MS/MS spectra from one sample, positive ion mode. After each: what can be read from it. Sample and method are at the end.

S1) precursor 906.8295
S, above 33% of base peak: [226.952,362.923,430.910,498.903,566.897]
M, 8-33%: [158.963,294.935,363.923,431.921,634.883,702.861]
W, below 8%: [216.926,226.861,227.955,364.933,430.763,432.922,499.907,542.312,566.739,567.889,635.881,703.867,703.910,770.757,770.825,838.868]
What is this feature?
Reads as salt cluster ion (C13H13O26Na14+). Elutes at 12.2 min.

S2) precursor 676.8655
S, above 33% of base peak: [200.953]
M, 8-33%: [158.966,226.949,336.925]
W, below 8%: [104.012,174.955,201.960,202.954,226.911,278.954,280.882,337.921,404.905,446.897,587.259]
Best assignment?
Reads as inorganic or metal-containing ion. Elutes at 12.3 min.

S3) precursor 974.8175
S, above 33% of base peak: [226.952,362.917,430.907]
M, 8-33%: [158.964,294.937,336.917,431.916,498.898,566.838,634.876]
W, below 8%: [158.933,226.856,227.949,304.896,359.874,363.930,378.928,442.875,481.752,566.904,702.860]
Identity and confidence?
Reads as salt cluster ion (C14H14O28Na15+). Elutes at 12.3 min.

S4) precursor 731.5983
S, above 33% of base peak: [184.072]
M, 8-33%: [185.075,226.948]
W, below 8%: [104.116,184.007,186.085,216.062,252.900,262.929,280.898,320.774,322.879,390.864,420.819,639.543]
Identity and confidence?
Tentative composition C41H84N2O6P+. Elutes at 12.3 min.
Annotated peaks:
  m/z 184.072 C5H15NO4P+

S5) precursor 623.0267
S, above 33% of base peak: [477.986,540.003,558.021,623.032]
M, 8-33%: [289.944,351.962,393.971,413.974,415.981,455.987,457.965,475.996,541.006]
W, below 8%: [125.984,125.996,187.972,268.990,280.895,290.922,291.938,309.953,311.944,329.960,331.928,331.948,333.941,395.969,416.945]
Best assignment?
Reads as inorganic or metal-containing ion. This scan alone may not settle the call. Elutes at 12.4 min.

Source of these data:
Mass spectrometer: maXis
Run details: method: positive mode LC-MS/MS, maXis; run type: blank
Project: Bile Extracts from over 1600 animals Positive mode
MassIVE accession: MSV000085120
